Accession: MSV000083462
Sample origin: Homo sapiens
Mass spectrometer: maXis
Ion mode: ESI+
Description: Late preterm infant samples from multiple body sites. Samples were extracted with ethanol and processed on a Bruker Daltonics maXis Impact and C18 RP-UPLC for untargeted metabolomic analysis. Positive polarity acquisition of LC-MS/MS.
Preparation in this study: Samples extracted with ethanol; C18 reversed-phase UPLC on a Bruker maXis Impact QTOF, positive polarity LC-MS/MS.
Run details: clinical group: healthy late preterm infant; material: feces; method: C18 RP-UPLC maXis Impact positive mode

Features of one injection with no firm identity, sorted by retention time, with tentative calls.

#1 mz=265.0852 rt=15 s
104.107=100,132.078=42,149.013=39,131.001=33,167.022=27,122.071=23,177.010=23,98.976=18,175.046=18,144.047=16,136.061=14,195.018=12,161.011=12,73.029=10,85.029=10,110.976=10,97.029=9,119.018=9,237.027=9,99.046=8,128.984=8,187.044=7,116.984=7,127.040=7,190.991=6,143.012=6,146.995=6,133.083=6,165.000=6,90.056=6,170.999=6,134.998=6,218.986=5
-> Small ions: 104.107 C5H14NO+, 90.056 C3H8NO2+, 73.029 C3H5O2+. Formula: undetermined. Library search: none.

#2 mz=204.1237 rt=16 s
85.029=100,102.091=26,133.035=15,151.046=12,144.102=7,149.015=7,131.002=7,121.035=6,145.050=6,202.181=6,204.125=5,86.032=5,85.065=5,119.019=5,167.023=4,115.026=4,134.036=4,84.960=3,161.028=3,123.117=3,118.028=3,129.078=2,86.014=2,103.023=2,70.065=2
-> Ion formula C9H18NO4+; adduct and structure open. A better scan would help confirm this.
Peaks:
- 85.029 = C4H5O2+
- 85.065 = C5H9O+
- 102.091 = C5H12NO+
- 144.102 = C7H14NO2+ (C2H4O2 lost)
- 145.050 = C6H9O4+ (C3H9N lost)
- 204.125 = C9H18NO4+ precursor

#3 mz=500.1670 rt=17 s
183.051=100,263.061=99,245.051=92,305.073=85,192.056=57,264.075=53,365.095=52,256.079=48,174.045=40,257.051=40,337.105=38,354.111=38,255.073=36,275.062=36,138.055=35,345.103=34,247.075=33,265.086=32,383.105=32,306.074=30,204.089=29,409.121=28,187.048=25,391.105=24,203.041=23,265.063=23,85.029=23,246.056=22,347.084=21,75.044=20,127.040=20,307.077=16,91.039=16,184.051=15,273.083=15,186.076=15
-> Neutral losses: C6H10O4 to 354.111. Small ions: 91.039 C3H7O3+, 75.044 C3H7O2+. Formula: undetermined. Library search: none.

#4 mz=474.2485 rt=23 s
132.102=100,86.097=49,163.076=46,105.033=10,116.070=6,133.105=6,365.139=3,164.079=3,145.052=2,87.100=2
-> Small ions: 116.070 C5H10NO2+, 86.097 C5H12N+. Formula: undetermined. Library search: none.

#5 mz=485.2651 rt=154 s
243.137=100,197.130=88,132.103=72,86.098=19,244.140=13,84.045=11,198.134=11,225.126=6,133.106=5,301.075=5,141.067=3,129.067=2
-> Tentative composition C22H37N4O8+.
Peaks:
- 84.045 = C4H6NO+
- 86.098 = C5H12N+
- 132.103 = C6H14NO2+
- 197.130 = C10H17N2O2+
- 243.137 = C11H19N2O4+

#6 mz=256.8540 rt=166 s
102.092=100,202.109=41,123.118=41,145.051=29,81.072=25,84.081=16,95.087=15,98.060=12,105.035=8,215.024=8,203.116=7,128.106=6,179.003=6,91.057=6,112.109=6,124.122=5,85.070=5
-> Formula: undetermined. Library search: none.

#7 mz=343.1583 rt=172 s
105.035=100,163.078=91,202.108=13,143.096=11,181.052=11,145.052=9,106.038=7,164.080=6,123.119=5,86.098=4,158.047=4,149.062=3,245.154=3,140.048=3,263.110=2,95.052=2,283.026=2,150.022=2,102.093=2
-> Tentatively Di(propylene glycol) dibenzoate, CC(COCC(C)OC(=O)c1ccccc1)OC(=O)c1ccccc1 (C20H22O5, [M+H]+).
Chance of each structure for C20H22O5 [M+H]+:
- Di(propylene glycol) dibenzoate, CC(COCC(C)OC(=O)c1ccccc1)OC(=O)c1ccccc1 0.58
- 2-(2-benzoyloxypropoxy)propyl benzoate, CC(COC(=O)c1ccccc1)OCC(C)OC(=O)c1ccccc1 0.11
- 3-(3-benzoyloxypropoxy)propyl benzoate, O=C(OCCCOCCCOC(=O)c1ccccc1)c1ccccc1 0.10
- 2-(1-benzoyloxypropan-2-yloxy)propyl benzoate, CC(COC(=O)c1ccccc1)OC(C)COC(=O)c1ccccc1 0.09
- something else 0.12
Peaks:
- 105.035 = C7H5O+
- 123.119 = C9H15+
- 145.052 = C6H9O4+
- 163.078 = C10H11O2+
- 181.052 = C9H9O4+

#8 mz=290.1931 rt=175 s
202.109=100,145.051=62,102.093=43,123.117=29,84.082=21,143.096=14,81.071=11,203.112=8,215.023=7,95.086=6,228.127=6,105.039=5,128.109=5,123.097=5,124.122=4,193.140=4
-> Small ions: 84.082 C5H10N+, 81.071 C6H9+. Formula: undetermined. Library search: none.
